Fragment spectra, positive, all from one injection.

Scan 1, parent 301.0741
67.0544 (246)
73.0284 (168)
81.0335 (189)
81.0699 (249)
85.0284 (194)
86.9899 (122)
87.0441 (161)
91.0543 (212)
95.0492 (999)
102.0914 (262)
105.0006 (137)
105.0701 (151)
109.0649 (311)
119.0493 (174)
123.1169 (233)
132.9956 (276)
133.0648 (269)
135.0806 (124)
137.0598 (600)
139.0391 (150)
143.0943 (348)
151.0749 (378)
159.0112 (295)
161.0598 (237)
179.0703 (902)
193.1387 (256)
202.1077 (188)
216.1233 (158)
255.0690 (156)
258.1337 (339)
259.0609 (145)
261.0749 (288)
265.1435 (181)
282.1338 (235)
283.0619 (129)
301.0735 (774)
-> Losses from the precursor: CH2O2 to 255.0690. Small ions: 139.0391 C7H7O3+, 137.0598 C8H9O2+, 135.0806 C9H11O+, 123.1169 C9H15+, 109.0649 C7H9O+, 105.0701 C8H9+, 95.0492 C6H7O+, 91.0543 C7H7+, 87.0441 C4H7O2+, 85.0284 C4H5O2+, 81.0699 C6H9+, 81.0335 C5H5O+, 73.0284 C3H5O2+, 67.0544 C5H7+. Often a marker: 91.0543 (benzyl or tropylium); isomers are possible. RT = 153 s

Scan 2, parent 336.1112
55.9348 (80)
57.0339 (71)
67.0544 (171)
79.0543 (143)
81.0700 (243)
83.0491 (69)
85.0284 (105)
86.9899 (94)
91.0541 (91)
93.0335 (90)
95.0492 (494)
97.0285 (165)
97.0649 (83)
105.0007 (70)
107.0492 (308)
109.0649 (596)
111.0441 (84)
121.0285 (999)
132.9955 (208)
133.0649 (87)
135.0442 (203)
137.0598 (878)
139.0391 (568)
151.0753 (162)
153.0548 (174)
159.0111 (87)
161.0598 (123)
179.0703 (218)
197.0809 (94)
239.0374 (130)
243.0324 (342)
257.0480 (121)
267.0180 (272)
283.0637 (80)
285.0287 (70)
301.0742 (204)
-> Likely calcium adduct ion: CaC15H22NO5+. RT = 153 s

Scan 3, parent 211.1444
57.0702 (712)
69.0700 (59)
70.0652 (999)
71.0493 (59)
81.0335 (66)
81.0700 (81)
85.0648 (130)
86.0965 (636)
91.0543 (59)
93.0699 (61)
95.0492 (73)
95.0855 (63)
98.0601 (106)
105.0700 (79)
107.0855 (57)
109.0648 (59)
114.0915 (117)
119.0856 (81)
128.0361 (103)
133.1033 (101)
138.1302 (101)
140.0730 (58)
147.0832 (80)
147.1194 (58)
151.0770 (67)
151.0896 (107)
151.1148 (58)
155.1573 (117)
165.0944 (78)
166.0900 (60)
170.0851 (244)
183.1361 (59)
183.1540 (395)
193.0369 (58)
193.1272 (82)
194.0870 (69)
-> Small ions: 119.0856 C9H11+, 114.0915 C6H12NO+, 109.0648 C7H9O+, 107.0855 C8H11+, 105.0700 C8H9+, 98.0601 C5H8NO+, 95.0855 C7H11+, 95.0492 C6H7O+, 93.0699 C7H9+, 91.0543 C7H7+, 86.0965 C5H12N+, 85.0648 C5H9O+, 81.0700 C6H9+, 81.0335 C5H5O+, 71.0493 C4H7O+, 70.0652 C4H8N+, 69.0700 C5H9+, 57.0702 C4H9+. Often a marker: 86.0965 (leucine or isoleucine immonium), 70.0652 (proline immonium); isomers are possible. Candidate ion formulas, none certain: C11H19N2O2+ (score 0.24, explains 57%). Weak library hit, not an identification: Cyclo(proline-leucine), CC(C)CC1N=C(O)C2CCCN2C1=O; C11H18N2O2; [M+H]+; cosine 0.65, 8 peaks. RT = 153 s

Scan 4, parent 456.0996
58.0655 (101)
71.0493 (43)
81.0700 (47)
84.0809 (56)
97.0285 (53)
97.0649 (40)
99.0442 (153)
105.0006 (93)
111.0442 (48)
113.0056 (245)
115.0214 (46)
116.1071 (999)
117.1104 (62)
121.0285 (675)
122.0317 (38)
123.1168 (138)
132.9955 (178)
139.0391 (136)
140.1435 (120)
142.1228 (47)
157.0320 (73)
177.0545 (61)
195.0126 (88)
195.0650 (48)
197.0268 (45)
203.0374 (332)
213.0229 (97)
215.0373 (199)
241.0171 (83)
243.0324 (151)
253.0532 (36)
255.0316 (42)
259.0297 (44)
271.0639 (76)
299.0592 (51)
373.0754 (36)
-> Small ions: 140.1435 C9H18N+, 139.0391 C7H7O3+, 123.1168 C9H15+, 116.1071 C6H14NO+, 99.0442 C5H7O2+, 97.0285 C5H5O2+, 84.0809 C5H10N+, 58.0655 C3H8N+. RT = 153 s

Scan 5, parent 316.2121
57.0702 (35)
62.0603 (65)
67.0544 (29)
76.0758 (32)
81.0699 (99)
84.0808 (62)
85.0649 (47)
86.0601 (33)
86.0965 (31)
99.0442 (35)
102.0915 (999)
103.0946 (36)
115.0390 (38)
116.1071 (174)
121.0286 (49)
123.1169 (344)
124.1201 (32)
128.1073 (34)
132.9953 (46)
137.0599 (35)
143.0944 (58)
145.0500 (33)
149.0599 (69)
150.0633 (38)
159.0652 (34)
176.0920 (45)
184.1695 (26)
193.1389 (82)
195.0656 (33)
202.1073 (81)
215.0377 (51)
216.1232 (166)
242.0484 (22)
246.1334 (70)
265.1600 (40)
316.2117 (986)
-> Tentatively COC(=O)CCC(=O)OCCN1C(C)(C)CC(O)CC1(C)C or a related isomer (C16H29NO5, [M+H]+). RT = 154 s.
Possible structures for C16H29NO5 [M+H]+ (probability): COC(=O)CCC(=O)OCCN1C(C)(C)CC(O)CC1(C)C (0.20); C=C(CC(=O)OC)OOCCN1C(C)(C)CC(O)CC1(C)C (0.06); COC(=O)CCC(=O)OCCN1C(C)(C)CCC(O)C1(C)C (0.05); COC(=O)CCC(=O)OC1CC(C)(C)N(CCO)C(C)(C)C1 (in silico) (0.03); none of these (0.66)
Fragment ions: 62.0603: C2H8NO+; 81.0699: C6H9+; 84.0808: C5H10N+; 85.0649: C5H9O+; 102.0915: C5H12NO+; 116.1071: C6H14NO+; 121.0286: C7H5O2+; 123.1169: C9H15+; 149.0599: C9H9O2+; 176.0920: C7H14NO4+; 202.1073: C9H16NO4+; 216.1232: C10H18NO4+; 246.1334: C11H20NO5+; 316.2117: C16H30NO5+ (precursor)

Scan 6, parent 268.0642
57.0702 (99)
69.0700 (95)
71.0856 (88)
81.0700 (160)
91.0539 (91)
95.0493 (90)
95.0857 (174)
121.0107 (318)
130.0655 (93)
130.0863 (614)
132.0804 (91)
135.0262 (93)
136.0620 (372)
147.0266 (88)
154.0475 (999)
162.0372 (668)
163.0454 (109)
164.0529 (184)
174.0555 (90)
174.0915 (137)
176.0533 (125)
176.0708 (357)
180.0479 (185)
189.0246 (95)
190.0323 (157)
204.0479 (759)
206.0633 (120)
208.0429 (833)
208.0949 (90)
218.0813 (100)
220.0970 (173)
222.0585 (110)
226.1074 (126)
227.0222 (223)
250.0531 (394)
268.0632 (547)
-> Composition C12H14NO4S+; not identified further. RT = 154 s.
Fragment ions: 57.0702: C4H9+; 69.0700: C5H9+; 81.0700: C6H9+; 91.0539: C7H7+; 95.0493: C6H7O+; 95.0857: C7H11+; 121.0107: C7H5S+; 130.0655: C9H8N+; 132.0804: C9H10N+; 135.0262: C8H7S+; 147.0266: C9H7S+; 162.0372: C9H8NS+; 163.0454: C9H9NS+•; 164.0529: C9H10NS+; 174.0555: C10H8NO2+; 174.0915: C11H12NO+; 176.0533: C10H10NS+; 176.0708: C10H10NO2+; 180.0479: C9H10NOS+; 190.0323: C10H8NOS+; 204.0479: C11H10NOS+; 206.0633: C11H12NOS+; 208.0429: C10H10NO2S+; 218.0813: C12H12NO3+; 220.0970: C12H14NO3+; 222.0585: C11H12NO2S+; 250.0531: C12H12NO3S+; 268.0632: C12H14NO4S+ (precursor)

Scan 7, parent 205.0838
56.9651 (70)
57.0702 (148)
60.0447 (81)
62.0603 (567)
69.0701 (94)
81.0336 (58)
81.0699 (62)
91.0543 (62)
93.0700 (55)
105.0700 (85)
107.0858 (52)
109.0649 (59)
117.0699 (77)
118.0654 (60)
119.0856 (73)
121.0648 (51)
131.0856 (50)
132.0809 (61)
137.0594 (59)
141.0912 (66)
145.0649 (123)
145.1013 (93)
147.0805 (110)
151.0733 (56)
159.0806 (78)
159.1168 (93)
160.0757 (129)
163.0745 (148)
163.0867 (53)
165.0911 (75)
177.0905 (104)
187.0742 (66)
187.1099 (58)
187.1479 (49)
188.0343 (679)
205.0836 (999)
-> Ion formula probably C10H14NaO3+. A better scan would help confirm this. RT = 154 s

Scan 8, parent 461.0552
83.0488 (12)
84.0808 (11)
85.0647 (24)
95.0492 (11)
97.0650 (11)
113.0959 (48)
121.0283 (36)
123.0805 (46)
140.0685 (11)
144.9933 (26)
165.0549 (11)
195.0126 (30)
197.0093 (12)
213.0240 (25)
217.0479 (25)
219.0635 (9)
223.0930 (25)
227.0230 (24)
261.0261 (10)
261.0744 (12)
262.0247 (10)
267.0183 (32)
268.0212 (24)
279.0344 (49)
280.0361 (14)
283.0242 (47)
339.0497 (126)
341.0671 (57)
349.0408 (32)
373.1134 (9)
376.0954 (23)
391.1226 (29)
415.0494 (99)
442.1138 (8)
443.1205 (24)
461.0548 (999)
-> Losses from the precursor: CH2O2 to 415.0494. Small ions: 123.0805 C8H11O+, 113.0959 C7H13O+, 97.0650 C6H9O+, 95.0492 C6H7O+, 85.0647 C5H9O+, 84.0808 C5H10N+, 83.0488 C5H7O+. RT = 154 s

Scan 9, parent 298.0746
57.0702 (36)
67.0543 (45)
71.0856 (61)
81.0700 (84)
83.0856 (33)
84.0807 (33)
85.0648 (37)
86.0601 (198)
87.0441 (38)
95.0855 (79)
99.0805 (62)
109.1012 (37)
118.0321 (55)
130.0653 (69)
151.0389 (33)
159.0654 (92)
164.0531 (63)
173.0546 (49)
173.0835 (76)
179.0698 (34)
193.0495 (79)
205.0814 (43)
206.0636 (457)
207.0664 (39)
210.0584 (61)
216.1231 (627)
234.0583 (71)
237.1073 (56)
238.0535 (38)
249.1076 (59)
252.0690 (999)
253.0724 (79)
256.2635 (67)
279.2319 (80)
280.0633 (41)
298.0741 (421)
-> Ion formula probably C13H16NO5S+. RT = 155 s.
Fragment ions: 67.0543: C5H7+; 71.0856: C5H11+; 81.0700: C6H9+; 86.0601: C4H8NO+; 95.0855: C7H11+; 99.0805: C6H11O+; 118.0321: C4H8NOS+; 130.0653: C9H8N+; 159.0654: C7H11O4+; 164.0531: C9H10NS+; 193.0495: C10H9O4+; 206.0636: C11H12NOS+; 210.0584: C10H12NO2S+; 234.0583: C12H12NO2S+; 252.0690: C12H14NO3S+; 280.0633: C13H14NO4S+; 298.0741: C13H16NO5S+ (precursor)

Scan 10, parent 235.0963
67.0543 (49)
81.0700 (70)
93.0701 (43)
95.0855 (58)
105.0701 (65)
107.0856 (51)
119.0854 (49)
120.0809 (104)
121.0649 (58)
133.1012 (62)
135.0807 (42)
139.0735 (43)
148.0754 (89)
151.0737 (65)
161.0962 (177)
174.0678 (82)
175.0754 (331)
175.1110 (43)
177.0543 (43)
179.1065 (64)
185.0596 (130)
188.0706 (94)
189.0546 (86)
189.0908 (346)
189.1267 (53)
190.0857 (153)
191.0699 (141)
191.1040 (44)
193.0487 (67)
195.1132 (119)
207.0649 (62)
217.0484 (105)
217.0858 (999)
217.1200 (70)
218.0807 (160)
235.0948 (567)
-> Losses from the precursor: H2O to 217.0858, CH2O2 to 189.0908, C2H4O2 to 175.0754, C2H2O3 to 161.0962. Candidate ion formulas, none certain: C13H15O4+ (score 0.95, explains 58%). The first would be C13H14O4 as [M+H]+. If C13H15O4+: peaks explained: 217.0858 C13H13O3+, 207.0649 C11H11O4+, 193.0487 C10H9O4+, 191.0699 C11H11O3+, 189.0908 C12H13O2+, 189.0546 C11H9O3+, 185.0596 C12H9O2+, 179.1065 C11H15O2+, 177.0543 C10H9O3+, 175.0754 C11H11O2+, 161.0962 C11H13O+, 135.0807 C9H11O+, 133.1012 C10H13+, 121.0649 C8H9O+, 119.0854 C9H11+, 107.0856 C8H11+, 105.0701 C8H9+, 95.0855 C7H11+, 93.0701 C7H9+, 81.0700 C6H9+, 67.0543 C5H7+. RT = 156 s

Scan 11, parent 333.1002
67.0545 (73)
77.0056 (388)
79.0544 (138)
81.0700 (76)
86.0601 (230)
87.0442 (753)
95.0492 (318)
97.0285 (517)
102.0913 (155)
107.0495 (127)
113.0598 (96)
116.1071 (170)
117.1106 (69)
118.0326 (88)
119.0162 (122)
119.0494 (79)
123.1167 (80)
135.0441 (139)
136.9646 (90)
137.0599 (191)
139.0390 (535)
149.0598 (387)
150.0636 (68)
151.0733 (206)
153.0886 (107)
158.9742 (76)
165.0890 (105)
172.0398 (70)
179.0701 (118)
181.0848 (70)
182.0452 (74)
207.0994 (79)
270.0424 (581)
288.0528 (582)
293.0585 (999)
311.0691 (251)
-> Small ions: 139.0390 C7H7O3+, 137.0599 C8H9O2+, 123.1167 C9H15+, 116.1071 C6H14NO+, 113.0598 C6H9O2+, 107.0495 C7H7O+, 102.0913 C5H12NO+, 97.0285 C5H5O2+, 95.0492 C6H7O+, 87.0442 C4H7O2+, 86.0601 C4H8NO+, 81.0700 C6H9+, 79.0544 C6H7+, 67.0545 C5H7+. RT = 157 s

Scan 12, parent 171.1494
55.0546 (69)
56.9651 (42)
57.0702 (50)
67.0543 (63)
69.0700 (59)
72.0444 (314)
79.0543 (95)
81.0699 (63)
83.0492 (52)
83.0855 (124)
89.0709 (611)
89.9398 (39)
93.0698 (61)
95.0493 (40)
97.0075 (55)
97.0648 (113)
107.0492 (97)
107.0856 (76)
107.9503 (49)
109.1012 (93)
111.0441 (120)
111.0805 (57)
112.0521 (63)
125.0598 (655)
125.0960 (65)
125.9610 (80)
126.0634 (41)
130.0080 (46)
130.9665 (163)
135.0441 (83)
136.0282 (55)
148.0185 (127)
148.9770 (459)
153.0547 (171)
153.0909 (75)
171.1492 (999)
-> Composition C9H19N2O+; not identified further. A better scan would help confirm this. RT = 157 s

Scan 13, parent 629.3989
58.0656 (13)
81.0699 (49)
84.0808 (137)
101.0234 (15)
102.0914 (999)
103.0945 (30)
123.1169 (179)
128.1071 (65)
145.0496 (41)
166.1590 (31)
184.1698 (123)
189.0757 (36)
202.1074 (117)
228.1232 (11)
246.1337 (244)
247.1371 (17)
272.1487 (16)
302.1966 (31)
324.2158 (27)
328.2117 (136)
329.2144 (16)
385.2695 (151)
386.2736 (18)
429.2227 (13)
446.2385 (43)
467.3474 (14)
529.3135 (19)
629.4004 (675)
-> Ion formula probably C32H57N2O10+. RT = 158 s.
Possible structures for C32H56N2O10 [M+H]+ (probability): CC1(C)CC(OC(=O)CCC(=O)OCCOC(=O)CCC(=O)OC2CC(C)(C)N(CCO)C(C)(C)C2)CC(C)(C)N1CCO (in silico) (0.14); none of these (0.86)
Fragment ions: 81.0699: C6H9+; 84.0808: C5H10N+; 102.0914: C5H12NO+; 123.1169: C9H15+; 128.1071: C7H14NO+; 145.0496: C6H9O4+; 184.1698: C11H22NO+; 202.1074: C9H16NO4+; 246.1337: C11H20NO5+; 328.2117: C17H30NO5+; 385.2695: C20H37N2O5+; 446.2385: C21H36NO9+; 629.4004: C32H57N2O10+ (precursor)

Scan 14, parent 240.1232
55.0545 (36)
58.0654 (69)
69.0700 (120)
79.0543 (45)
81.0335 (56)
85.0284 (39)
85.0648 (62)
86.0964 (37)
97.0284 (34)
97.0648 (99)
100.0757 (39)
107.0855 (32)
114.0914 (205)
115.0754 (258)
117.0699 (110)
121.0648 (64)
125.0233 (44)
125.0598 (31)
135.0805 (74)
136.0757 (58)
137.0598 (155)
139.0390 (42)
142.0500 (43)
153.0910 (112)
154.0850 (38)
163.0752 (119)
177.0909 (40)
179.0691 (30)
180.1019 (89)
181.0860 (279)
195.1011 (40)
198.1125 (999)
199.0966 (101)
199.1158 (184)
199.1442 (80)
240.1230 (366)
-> Ion C12H18NO4+, likely [M+H]+ of C12H17NO4; structure open. RT = 159 s.
Fragment ions: 58.0654: C3H8N+; 69.0700: C5H9+; 79.0543: C6H7+; 81.0335: C5H5O+; 85.0648: C5H9O+; 97.0648: C6H9O+; 114.0914: C6H12NO+; 115.0754: C6H11O2+; 117.0699: C9H9+; 121.0648: C8H9O+; 125.0233: C6H5O3+; 135.0805: C9H11O+; 136.0757: C8H10NO+; 137.0598: C8H9O2+; 139.0390: C7H7O3+; 142.0500: C6H8NO3+; 153.0910: C9H13O2+; 163.0752: C10H11O2+; 180.1019: C10H14NO2+; 181.0860: C10H13O3+; 198.1125: C10H16NO3+; 199.0966: C10H15O4+; 240.1230: C12H18NO4+ (precursor)

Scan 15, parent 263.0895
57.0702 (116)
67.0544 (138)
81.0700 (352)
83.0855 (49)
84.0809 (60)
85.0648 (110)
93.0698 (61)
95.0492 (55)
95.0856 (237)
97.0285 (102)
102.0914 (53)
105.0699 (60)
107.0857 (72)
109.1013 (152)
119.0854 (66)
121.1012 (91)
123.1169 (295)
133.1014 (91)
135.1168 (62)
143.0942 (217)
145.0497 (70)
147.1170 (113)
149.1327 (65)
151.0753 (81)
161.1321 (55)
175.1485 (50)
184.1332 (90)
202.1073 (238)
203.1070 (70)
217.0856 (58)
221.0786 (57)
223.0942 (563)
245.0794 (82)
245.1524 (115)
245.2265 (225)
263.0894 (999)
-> Losses from the precursor: H2O to 245.0794, C2H2O to 221.0786. Small ions: 145.0497 C6H9O4+, 135.1168 C10H15+, 133.1014 C10H13+, 123.1169 C9H15+, 121.1012 C9H13+, 119.0854 C9H11+, 109.1013 C8H13+, 107.0857 C8H11+, 105.0699 C8H9+, 102.0914 C5H12NO+, 97.0285 C5H5O2+, 95.0856 C7H11+, 95.0492 C6H7O+, 93.0698 C7H9+, 85.0648 C5H9O+, 84.0809 C5H10N+, 83.0855 C6H11+, 81.0700 C6H9+, 67.0544 C5H7+, 57.0702 C4H9+. RT = 160 s

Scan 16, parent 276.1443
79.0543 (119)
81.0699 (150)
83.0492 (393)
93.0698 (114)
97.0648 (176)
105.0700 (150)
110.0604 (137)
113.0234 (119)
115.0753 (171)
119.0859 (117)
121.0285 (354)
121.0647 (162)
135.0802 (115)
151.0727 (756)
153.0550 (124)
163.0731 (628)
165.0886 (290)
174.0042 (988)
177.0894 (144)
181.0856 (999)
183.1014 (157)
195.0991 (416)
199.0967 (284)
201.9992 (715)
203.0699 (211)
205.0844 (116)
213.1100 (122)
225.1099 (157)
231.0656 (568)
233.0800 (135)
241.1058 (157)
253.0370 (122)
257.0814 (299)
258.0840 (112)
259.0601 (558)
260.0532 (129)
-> Ion formula probably C12H22NO6+. A better scan would help confirm this. Much of the strong signal is not assigned to this ion. RT = 160 s

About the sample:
Sample origin: Alternaria
MS platform: Q Exactive
Study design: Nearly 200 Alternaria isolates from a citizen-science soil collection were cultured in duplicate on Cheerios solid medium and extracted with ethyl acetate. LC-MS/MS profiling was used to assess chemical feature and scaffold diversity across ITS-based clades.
Extract: ethyl acetate
Material: fungal culture extract
Time: 3 weeks
Method: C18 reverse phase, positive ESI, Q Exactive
Data set: Chemical and Genetic Fungal Diversity
